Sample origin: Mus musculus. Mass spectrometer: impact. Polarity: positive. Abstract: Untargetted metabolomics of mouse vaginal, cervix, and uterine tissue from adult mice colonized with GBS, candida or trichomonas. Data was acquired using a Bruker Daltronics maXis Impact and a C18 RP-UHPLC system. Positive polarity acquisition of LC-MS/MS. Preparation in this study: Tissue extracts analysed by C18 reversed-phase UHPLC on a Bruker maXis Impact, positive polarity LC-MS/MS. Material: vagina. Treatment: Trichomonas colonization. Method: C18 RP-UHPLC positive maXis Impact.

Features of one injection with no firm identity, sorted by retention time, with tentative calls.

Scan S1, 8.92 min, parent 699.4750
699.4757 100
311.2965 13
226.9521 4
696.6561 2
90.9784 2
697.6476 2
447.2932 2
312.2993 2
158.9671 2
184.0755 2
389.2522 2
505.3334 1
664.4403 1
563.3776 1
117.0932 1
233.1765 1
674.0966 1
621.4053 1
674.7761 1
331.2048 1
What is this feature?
Tentative composition C37H68N2O8P+.
Peaks: 699.4757 = C37H68N2O8P+ precursor | 664.4403 = C37H63NO7P+ (H2O + NH3 lost) | 621.4053 = C34H58N2O6P+ (C3H10O2 lost) | 311.2965 = C20H39O2+ | 233.1765 = C12H25O4+ | 117.0932 = C6H13O2+

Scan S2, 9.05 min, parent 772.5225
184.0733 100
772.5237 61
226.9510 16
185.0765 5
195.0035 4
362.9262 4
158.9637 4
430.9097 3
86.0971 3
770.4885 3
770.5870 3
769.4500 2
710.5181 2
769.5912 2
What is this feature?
Tentative composition C43H76NNaO7P+. Another ion of the same compound would help confirm this.
Peaks: 772.5237 = C43H76NNaO7P+ precursor | 195.0035 = C3H9NaO6P+

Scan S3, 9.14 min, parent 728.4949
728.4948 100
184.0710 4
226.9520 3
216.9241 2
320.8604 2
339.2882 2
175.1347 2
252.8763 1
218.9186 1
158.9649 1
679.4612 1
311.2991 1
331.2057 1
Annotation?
Tentative composition C39H71NO9P+. This scan alone may not settle the call.

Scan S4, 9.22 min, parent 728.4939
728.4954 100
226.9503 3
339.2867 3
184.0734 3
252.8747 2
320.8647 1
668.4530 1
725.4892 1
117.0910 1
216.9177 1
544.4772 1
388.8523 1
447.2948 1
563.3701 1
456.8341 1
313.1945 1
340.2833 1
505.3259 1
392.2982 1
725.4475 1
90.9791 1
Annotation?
Tentative composition C39H71NO9P+. This scan alone may not settle the call.

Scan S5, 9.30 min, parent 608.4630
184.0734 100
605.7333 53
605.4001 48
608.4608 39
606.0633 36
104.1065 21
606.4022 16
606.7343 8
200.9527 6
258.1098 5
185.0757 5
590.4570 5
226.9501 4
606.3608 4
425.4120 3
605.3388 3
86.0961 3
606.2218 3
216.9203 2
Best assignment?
The ion is C32H67NO7P+. This scan alone may not settle the call.

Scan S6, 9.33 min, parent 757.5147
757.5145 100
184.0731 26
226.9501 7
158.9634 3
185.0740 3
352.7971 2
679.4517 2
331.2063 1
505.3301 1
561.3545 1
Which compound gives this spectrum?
A weak lead: PS O-34:5, C40H70NO9P, [M+NH4]+. This scan alone may not settle the call.
Peaks: 757.5145 = C40H74N2O9P+ precursor | 679.4517 = C37H64N2O7P+ (C3H10O2 lost) | 561.3545 = C29H54O8P+ | 184.0731 = C5H15NO4P+

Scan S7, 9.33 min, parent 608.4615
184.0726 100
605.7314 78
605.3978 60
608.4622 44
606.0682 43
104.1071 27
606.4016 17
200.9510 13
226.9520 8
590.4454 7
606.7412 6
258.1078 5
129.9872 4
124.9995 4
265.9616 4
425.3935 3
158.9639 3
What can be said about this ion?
The ion is C32H67NO7P+. This scan alone may not settle the call. Some main peaks are unassigned, so the spectrum may be mixed.

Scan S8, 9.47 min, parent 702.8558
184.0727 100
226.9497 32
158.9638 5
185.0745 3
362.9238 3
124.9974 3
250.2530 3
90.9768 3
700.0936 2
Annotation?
Probably not a sample metabolite as such: salt cluster ion, C7H14O21P2Na9+. This scan alone may not settle the call.
